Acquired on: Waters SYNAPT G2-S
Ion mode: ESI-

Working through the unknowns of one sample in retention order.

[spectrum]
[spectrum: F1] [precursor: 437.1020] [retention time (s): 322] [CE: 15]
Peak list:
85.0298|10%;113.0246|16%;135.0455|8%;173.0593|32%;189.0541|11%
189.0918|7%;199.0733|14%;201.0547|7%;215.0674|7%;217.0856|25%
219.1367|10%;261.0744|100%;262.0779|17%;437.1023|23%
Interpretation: No confident match or formula.

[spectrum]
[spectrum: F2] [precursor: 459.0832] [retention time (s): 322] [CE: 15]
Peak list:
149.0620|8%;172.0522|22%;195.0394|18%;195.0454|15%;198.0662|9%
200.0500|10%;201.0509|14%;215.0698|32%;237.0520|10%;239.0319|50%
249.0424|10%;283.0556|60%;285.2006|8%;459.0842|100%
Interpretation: Tentative formulas, best first: C24H15N2O8- (score 0.11, explains 86%).

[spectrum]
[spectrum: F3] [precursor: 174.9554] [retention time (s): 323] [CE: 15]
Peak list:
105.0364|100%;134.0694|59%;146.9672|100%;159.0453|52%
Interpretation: The ion is CH5O6P2-. This scan alone may not settle the call. Some main peaks are unassigned, so the spectrum may be mixed. The spectrum may be mixed.

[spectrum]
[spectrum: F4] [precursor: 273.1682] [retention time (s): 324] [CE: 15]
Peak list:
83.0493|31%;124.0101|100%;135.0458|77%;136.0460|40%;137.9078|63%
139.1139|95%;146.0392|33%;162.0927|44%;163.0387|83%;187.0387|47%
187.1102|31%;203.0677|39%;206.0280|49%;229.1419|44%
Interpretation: The ion is C14H25O5-. This scan alone may not settle the call. Some main peaks are unassigned, so the spectrum may be mixed.

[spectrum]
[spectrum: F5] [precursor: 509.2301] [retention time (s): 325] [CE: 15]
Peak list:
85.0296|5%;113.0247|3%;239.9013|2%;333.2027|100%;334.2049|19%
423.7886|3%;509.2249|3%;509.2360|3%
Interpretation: Tentative formulas, best first: C28H33N2O7- (score 0.08, explains 72%).

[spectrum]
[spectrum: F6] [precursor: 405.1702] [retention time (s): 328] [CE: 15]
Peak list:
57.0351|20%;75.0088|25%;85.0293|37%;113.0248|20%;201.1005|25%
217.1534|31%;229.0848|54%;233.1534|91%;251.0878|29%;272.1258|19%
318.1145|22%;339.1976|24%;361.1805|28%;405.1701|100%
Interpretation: Neutral losses: CO2 to 361.1805.

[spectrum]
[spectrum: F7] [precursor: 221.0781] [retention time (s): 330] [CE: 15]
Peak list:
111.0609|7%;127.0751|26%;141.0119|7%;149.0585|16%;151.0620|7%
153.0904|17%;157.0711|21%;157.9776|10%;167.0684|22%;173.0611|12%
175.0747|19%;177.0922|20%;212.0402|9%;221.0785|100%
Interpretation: The ion is C10H14NaO4-. This ion alone may not settle the call.

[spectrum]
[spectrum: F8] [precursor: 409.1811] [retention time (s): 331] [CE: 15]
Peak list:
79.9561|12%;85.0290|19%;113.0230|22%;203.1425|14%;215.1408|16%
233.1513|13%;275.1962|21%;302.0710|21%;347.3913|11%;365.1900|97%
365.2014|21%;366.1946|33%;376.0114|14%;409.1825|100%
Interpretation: Neutral losses: CO2 to 365.1900, C6H8O6 to 233.1513.

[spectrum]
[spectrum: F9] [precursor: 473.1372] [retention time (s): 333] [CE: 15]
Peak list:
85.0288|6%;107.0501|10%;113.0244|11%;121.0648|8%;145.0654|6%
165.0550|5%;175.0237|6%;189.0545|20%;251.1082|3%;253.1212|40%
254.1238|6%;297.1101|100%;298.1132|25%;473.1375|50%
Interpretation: Tentative formulas, best first: C19H25N2O12- (score 0.14, explains 95%); C23H25N2O7S- (score 0.11, explains 97%).

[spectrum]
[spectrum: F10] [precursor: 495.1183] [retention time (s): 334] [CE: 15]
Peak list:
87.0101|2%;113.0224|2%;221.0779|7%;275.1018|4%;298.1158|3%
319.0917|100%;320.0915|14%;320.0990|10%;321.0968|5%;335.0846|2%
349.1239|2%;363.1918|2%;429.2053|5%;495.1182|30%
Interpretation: Ion formula probably C22H23O13-. This scan alone may not settle the call. Some main peaks are unassigned, so the spectrum may be mixed.

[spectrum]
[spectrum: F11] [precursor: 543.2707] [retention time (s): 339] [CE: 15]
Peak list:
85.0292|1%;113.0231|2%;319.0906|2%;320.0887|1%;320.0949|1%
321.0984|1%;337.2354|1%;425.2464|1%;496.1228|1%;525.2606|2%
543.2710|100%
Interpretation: Neutral losses: H2O to 525.2606. Tentative formulas, best first: C21H43N4O10S- (score 0.18, explains 90%).

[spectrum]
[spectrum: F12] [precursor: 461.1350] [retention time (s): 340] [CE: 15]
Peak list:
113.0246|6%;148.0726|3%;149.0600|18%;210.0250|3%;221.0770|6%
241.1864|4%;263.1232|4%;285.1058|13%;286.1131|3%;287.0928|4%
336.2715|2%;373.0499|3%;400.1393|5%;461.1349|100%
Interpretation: Neutral losses: C6H8O6 to 285.1058. Tentative formulas, best first: C23H26FN2O3S2- (score 0.43, explains 92%).

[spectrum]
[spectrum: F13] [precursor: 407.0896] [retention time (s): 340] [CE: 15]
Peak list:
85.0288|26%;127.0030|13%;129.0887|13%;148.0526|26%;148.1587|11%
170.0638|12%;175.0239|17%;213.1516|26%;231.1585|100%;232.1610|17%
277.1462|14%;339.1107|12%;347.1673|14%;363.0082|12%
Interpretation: Unknown.

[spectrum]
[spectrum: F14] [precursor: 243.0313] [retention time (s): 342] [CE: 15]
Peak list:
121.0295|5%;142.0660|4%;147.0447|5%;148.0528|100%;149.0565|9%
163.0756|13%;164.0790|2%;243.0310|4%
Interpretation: [M-H]- of C10H12O5S, probably eugenol sulfate, C=CCc1ccc(OS(=O)(=O)O)c(OC)c1. Class: Organic sulfuric acids and derivatives. Estimated probability 0.72.
Peaks: m/z 121.0295 C7H5O2- (loss of C3H6O3S) | m/z 147.0447 C9H7O2- (loss of CH4O3S) | m/z 163.0756 C10H11O2- (loss of SO3) | m/z 243.0310 C10H11O5S- (precursor)
Structure candidates for C10H12O5S [M-H]-, most likely first: 72% eugenol sulfate, C=CCc1ccc(OS(=O)(=O)O)c(OC)c1 | 28% other

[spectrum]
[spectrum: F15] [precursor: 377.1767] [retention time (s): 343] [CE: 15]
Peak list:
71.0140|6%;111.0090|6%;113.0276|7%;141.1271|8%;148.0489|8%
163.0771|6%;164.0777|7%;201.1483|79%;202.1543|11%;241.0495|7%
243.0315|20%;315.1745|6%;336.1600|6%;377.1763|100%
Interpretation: Not annotated.

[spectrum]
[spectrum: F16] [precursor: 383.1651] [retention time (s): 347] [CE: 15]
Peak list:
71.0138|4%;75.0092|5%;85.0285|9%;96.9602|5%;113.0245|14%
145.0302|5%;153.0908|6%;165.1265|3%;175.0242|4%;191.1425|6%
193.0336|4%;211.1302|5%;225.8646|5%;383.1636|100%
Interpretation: No annotation.

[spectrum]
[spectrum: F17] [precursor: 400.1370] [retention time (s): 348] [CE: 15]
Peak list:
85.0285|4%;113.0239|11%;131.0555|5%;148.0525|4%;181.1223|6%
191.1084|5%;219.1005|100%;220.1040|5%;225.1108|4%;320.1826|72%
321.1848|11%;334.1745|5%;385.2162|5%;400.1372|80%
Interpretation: Neutral losses: SO3 to 320.1826.

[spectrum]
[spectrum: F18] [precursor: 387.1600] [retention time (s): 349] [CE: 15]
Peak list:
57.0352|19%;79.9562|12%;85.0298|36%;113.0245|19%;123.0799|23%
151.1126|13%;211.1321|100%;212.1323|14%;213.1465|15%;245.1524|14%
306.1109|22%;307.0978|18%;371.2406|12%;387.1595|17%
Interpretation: Not annotated.

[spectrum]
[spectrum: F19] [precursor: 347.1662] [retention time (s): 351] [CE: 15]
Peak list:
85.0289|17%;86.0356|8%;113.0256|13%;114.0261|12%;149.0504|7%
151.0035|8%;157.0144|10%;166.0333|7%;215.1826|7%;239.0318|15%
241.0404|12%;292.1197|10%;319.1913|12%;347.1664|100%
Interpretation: Unknown.

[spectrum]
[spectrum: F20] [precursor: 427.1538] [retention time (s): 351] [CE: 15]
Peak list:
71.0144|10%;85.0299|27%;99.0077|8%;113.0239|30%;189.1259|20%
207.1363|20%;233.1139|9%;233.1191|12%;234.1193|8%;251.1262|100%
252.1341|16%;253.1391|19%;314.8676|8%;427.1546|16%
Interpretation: Tentative formulas, best first: C19H27N2O7S- (score 0.10, explains 93%).

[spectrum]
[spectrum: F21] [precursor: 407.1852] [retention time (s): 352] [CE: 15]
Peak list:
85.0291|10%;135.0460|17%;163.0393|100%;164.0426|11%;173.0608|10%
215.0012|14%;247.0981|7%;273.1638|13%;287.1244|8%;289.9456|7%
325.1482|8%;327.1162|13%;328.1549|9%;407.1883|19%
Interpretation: Tentative formulas, best first: C17H31N2O7S- (score 0.25, explains 85%).

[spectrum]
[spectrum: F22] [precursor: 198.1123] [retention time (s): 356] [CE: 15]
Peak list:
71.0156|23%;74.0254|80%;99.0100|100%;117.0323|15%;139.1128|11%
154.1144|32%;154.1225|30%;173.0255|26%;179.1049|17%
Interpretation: C10H16NO3-; most likely C10H17NO3 as [M-H]-. No structure assigned. This scan alone may not settle the call. Estimated probability 0.85.
Peaks: m/z 74.0254 C2H4NO2- (loss of C8H12O) | m/z 99.0100 C4H3O3- (loss of C6H13N) | m/z 139.1128 C9H15O- (loss of CHNO2) | m/z 154.1225 C9H16NO- (loss of CO2)

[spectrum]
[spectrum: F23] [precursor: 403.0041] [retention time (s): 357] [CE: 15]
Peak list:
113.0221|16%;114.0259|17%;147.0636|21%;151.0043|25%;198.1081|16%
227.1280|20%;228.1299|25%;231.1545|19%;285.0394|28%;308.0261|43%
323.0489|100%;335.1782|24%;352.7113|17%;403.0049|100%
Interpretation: Neutral losses: SO3 to 323.0489.

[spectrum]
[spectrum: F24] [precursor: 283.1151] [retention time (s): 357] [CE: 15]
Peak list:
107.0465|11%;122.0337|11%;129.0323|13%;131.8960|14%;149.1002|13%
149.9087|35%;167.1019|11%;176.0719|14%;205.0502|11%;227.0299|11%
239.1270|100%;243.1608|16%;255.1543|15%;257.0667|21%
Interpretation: Neutral losses: CO2 to 239.1270.

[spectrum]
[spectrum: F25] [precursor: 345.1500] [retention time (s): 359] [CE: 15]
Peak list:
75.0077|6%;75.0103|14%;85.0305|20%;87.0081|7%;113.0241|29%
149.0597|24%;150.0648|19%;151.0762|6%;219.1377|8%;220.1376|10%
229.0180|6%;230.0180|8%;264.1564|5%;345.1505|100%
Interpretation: Not annotated.

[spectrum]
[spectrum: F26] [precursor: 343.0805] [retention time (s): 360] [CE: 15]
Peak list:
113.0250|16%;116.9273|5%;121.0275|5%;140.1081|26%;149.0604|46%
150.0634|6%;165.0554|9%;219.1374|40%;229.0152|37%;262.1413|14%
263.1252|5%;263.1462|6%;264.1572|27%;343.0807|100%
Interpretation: Neutral losses: SO3 to 263.1252.

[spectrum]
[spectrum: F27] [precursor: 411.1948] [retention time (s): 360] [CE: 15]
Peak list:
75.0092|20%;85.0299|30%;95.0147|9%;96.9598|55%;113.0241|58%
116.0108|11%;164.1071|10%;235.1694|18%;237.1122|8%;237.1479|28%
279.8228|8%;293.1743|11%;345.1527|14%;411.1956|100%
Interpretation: Tentative formulas, best first: C20H31N2O5S- (score 0.30, explains 93%).

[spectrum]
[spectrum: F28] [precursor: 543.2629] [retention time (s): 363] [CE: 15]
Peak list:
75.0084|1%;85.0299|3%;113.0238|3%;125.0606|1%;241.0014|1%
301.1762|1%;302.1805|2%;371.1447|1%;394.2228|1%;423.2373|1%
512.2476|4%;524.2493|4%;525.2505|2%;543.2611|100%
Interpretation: Ion formula probably C27H41O11-. What was isolated is the M+2 isotope of that ion.

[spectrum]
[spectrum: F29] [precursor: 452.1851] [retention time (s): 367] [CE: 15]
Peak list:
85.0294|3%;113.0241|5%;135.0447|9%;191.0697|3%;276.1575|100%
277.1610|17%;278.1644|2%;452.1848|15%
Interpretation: Tentative formulas, best first: C21H30N3O6S- (score 0.33, explains 100%).
